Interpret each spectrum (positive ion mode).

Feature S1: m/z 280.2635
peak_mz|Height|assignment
55.0549|405|C4H7+
57.0706|520|C4H9+
67.0549|585|C5H7+
69.0705|703|C5H9+
81.0705|961|C6H9+ (C12H25NO lost)
83.0861|579|C6H11+ (C12H23NO lost)
95.0860|999|C7H11+ (C11H23NO lost)
97.1016|441|C7H13+ (C11H21NO lost)
109.1015|663|C8H13+ (C10H21NO lost)
123.1170|324|C9H15+ (C9H19NO lost)
245.2263|739|C18H29+ (H2O + NH3 lost)
263.2008|497|
263.2369|765|
280.2634|897|C18H34NO+ precursor
ID: Tentatively the lipid FA 18:2 amide (C18H33NO, [M+H]+). Energy setting: 30.

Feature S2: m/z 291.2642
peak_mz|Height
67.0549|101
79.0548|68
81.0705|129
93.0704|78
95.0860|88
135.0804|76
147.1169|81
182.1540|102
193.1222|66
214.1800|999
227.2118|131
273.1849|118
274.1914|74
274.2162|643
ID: Low-mass fragments fit 81.0705 C6H9+, 79.0548 C6H7+, 67.0549 C5H7+. Energy setting: 30.

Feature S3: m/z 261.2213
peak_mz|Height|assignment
67.0549|200|C5H7+ (C13H22O lost)
79.0549|226|C6H7+ (C12H22O lost)
81.0705|245|C6H9+ (C12H20O lost)
93.0704|370|C7H9+ (C11H20O lost)
95.0860|226|C7H11+ (C11H18O lost)
107.0859|256|C8H11+ (C10H18O lost)
121.1014|262|C9H13+ (C9H16O lost)
131.0856|116|C10H11+ (C8H18O lost)
135.1169|230|C10H15+ (C8H14O lost)
145.1013|120|C11H13+ (C7H16O lost)
149.1325|142|C11H17+ (C7H12O lost)
163.1481|169|C12H19+ (C6H10O lost)
243.2107|377|C18H27+ (H2O lost)
261.2213|999|C18H29O+ precursor
ID: Tentatively the lipid FA 18:3 (C18H30O2, [M+H-H2O]+). Energy setting: 30.

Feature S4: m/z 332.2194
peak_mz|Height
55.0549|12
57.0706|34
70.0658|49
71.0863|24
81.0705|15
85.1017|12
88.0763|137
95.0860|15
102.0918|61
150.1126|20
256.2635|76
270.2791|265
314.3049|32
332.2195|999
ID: Ion formula C18H31NNaO3+; adduct and structure open. This ion alone may not settle the call. Energy setting: 30.

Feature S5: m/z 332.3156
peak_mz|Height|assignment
57.0706|35|C4H9+
70.0658|39|C4H8N+
71.0862|26|C5H11+
81.0704|11|C6H9+
83.0532|11|
85.1018|14|C6H13+
88.0763|138|C4H10NO+
95.0859|16|C7H11+
102.0917|50|C5H12NO+
150.1125|19|C6H16NO3+ (C13H26 lost)
256.2634|94|C16H34NO+ (C3H8O2 lost)
270.2790|181|
314.3044|33|
332.3155|999|C19H42NO3+ precursor
ID: C19H42NO3+; most likely C19H41NO3 as [M+H]+. No structure assigned. Class: Organonitrogen compounds. Energy setting: 30.
Ranked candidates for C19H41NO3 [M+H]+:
- CCCCCCCCCCCCCN(CCO)CCOCCO (in silico) (20%)
- other (80%)

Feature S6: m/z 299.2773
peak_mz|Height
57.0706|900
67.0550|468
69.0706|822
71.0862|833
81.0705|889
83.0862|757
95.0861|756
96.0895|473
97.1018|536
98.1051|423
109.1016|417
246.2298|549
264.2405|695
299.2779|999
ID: Ion formula C18H36NO2+; adduct and structure open. The selected precursor is its M+1 isotope peak. Energy setting: 30.

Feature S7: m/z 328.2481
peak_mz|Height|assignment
57.0706|661|C4H9+
67.0549|298|C5H7+
81.0705|352|C6H9+
83.0862|337|C6H11+
93.0704|334|C7H9+
95.0860|353|C7H11+
107.0859|264|C8H11+
109.1015|260|C8H13+
121.1014|292|C9H13+
127.1119|298|C8H15O+
168.1386|263|C10H18NO+ (C8H16O3 lost)
179.1431|277|C12H19O+ (C6H15NO3 lost)
277.2160|869|
294.2426|999|
ID: Ion formula C18H34NO4+; adduct and structure open. Energy setting: 30.

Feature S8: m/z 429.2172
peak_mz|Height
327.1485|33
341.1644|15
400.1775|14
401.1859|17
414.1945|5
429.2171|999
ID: Best ion formula, uncertain: C27H29N2O3+. Energy setting: 30.

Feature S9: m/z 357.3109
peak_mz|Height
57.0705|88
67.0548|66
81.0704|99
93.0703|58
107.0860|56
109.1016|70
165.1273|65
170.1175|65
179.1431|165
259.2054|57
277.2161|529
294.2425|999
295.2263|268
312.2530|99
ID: Best ion formula, uncertain: C20H41N2O3+. The call may need more than this one scan. Energy setting: 30.

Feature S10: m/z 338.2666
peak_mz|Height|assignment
67.0549|6|C5H7+
81.0704|9|C6H9+
93.0704|7|C7H9+
95.0861|6|C7H11+
303.1952|5|
303.2321|8|
320.2585|6|
321.2426|7|
338.2664|999|C18H37NNaO3+ precursor
ID: Best ion formula, uncertain: C18H37NNaO3+. Energy setting: 30.

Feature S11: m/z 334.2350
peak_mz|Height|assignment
206.1159|6|C10H17NNaO2+ (C8H16O lost)
220.1307|5|C11H19NNaO2+ (C7H14O lost)
222.1465|6|C11H21NNaO2+ (C7H12O lost)
224.1256|28|C10H19NNaO3+ (C8H14 lost)
334.2350|999|C18H33NNaO3+ precursor
ID: Best ion formula, uncertain: C18H33NNaO3+. Energy setting: 30.

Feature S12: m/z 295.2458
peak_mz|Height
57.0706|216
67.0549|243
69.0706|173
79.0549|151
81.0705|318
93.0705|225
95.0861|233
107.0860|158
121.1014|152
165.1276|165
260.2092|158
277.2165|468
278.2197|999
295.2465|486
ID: Ion formula C18H32NO2+; adduct and structure open. The selected precursor is its M+1 isotope peak. Energy setting: 30.

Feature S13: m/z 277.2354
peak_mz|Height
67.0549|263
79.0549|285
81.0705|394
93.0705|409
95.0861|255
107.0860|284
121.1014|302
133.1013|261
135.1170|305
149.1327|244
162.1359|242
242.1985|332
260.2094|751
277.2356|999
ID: Ion formula C18H30NO+; adduct and structure open. The selected precursor is its M+1 isotope peak. Energy setting: 30.

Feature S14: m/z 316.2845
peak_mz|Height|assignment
57.0706|645|C4H9+
67.0549|393|C5H7+
69.0705|842|C5H9+
71.0861|447|C5H11+
81.0704|886|C6H9+
83.0860|791|C6H11+
95.0860|773|C7H11+
97.1016|650|C7H13+
109.1015|507|C8H13+
245.2263|530|C18H29+ (H9NO3 lost)
263.2368|755|
280.2633|727|
298.2740|999|
299.2578|793|
ID: Ion formula C18H38NO3+; adduct and structure open. Energy setting: 30.

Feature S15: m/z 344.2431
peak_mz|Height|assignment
83.0860|136|C6H11+
95.0860|226|C7H11+
97.1016|124|C7H13+
107.0859|156|C8H11+
109.1014|246|C8H13+
125.0960|158|C8H13O+
141.0909|134|C8H13O2+
156.1017|145|C8H14NO2+ (C10H20O3 lost)
158.1175|347|C8H16NO2+ (C10H18O3 lost)
159.1015|129|C8H15O3+ (C10H19NO2 lost)
170.1174|999|C9H16NO2+ (C9H18O3 lost)
172.1329|431|C9H18NO2+ (C9H16O3 lost)
173.1172|223|C9H17O3+ (C9H17NO2 lost)
218.1385|130|
ID: Best ion formula, uncertain: C18H34NO5+. Energy setting: 30.

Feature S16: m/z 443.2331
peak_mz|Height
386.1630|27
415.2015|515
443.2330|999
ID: Best ion formula, uncertain: C28H31N2O3+. Energy setting: 30.

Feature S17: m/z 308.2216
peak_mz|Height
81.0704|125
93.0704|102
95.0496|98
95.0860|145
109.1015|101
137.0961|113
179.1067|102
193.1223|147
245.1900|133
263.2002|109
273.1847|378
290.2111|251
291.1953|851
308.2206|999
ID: Precursor loses NH3 to 291.1953, H2O to 290.2111, H2O + NH3 to 273.1847, CH3NO to 263.2002. Low-mass fragments fit 137.0961 C9H13O+, 109.1015 C8H13+, 95.0860 C7H11+, 95.0496 C6H7O+, 93.0704 C7H9+, 81.0704 C6H9+. Energy setting: 30.

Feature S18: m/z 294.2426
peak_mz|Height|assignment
57.0706|319|C4H9+
67.0549|143|C5H7+
69.0705|112|C5H9+
81.0704|143|C6H9+
93.0703|125|C7H9+
95.0497|147|C6H7O+ (C12H25NO lost)
95.0860|110|C7H11+ (C11H21NO2 lost)
127.1118|144|C8H15O+ (C10H17NO lost)
133.1012|130|C10H13+ (C8H19NO2 lost)
151.1117|116|C10H15O+ (C8H17NO lost)
165.1274|208|C11H17O+ (C7H15NO lost)
179.1430|478|C12H19O+ (C6H13NO lost)
277.2161|999|
294.2426|331|C18H32NO2+ precursor
ID: Ion formula C18H32NO2+; adduct and structure open. Energy setting: 30.

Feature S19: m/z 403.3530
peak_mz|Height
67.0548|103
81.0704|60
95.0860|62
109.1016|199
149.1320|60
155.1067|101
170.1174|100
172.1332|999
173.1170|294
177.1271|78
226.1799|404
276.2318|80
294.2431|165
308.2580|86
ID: Low-mass fragments fit 109.1016 C8H13+, 95.0860 C7H11+, 81.0704 C6H9+, 67.0548 C5H7+. Energy setting: 30.

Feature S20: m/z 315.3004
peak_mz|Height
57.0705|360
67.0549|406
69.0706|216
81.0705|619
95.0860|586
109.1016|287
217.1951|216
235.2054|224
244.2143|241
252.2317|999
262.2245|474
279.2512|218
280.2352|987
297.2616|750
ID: Best ion formula, uncertain: C18H39N2O2+. This ion alone may not settle the call. Energy setting: 30.

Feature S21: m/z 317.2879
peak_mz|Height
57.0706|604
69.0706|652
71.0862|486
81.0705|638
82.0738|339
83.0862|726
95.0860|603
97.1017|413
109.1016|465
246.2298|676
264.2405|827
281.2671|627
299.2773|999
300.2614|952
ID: Ion formula C18H38NO3+; adduct and structure open. The selected precursor is its M+1 isotope peak. Energy setting: 30.

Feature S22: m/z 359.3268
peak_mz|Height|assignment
57.0706|208|C4H9+
67.0548|215|C5H7+
69.0706|170|C5H9+
81.0706|239|C6H9+
95.0859|207|C7H11+
109.1014|250|C8H13+
172.1330|219|C9H18NO2+ (C11H25NO lost)
173.1170|142|C9H17O3+ (C11H26N2 lost)
243.2103|156|
261.2215|301|
278.2481|322|C18H32NO+ (C2H11NO2 lost)
279.2320|488|
296.2584|999|
314.2681|196|
ID: Best ion formula, uncertain: C20H43N2O3+. The call may need more than this one scan. Energy setting: 30.

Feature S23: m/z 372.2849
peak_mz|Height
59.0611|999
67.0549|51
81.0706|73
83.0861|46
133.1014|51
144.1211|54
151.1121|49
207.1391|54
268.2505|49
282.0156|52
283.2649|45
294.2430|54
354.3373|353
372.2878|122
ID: Low-mass fragments fit 133.1014 C10H13+, 81.0706 C6H9+, 67.0549 C5H7+, 59.0611 C2H7N2+. Energy setting: 30.

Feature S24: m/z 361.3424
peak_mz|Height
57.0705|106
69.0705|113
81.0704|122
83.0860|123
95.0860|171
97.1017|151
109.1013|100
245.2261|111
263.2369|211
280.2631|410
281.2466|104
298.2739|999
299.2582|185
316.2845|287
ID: Precursor loses C2H7N to 316.2845. Low-mass fragments fit 109.1013 C8H13+, 97.1017 C7H13+, 95.0860 C7H11+, 83.0860 C6H11+, 81.0704 C6H9+, 69.0705 C5H9+, 57.0705 C4H9+. Energy setting: 30.

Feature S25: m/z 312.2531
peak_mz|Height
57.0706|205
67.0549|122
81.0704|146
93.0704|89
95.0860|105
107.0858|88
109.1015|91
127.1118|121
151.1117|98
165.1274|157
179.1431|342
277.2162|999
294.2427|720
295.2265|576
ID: Ion formula C18H34NO3+; adduct and structure open. Energy setting: 30.

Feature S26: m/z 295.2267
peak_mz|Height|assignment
57.0705|276|C4H9+
67.0548|185|C5H7+
69.0704|139|C5H9+
81.0704|175|C6H9+
83.0860|129|C6H11+
93.0703|121|C7H9+
95.0495|126|C6H7O+
95.0859|124|C7H11+
165.1272|218|C11H17O+ (C7H14O2 lost)
179.1428|253|C12H19O+ (C6H12O2 lost)
180.1462|215|
277.2159|390|
278.2191|683|
295.2261|999|C18H31O3+ precursor
ID: Ion formula C18H31O3+; adduct and structure open. Energy setting: 30.

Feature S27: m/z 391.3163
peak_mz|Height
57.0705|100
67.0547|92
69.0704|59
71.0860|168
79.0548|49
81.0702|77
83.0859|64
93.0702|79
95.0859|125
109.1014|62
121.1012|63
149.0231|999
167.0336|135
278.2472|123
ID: Low-mass fragments fit 121.1012 C9H13+, 109.1014 C8H13+, 95.0859 C7H11+, 93.0702 C7H9+, 83.0859 C6H11+, 81.0702 C6H9+, 71.0860 C5H11+, 69.0704 C5H9+, 67.0547 C5H7+, 57.0705 C4H9+. Energy setting: 30.

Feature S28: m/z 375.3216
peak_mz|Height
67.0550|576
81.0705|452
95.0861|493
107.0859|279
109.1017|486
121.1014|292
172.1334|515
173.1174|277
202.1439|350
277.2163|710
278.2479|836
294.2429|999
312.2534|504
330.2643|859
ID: Precursor loses C2H7N to 330.2643. Low-mass fragments fit 173.1174 C9H17O3+, 172.1334 C9H18NO2+, 121.1014 C9H13+, 109.1017 C8H13+, 107.0859 C8H11+, 95.0861 C7H11+, 81.0705 C6H9+, 67.0550 C5H7+. Energy setting: 30.

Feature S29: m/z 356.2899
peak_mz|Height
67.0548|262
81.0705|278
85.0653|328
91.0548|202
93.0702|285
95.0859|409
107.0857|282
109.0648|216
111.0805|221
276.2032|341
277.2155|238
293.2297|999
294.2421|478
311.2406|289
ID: Low-mass fragments fit 111.0805 C7H11O+, 109.0648 C7H9O+, 107.0857 C8H11+, 95.0859 C7H11+, 93.0702 C7H9+, 91.0548 C7H7+, 85.0653 C5H9O+, 81.0705 C6H9+, 67.0548 C5H7+. Energy setting: 30.
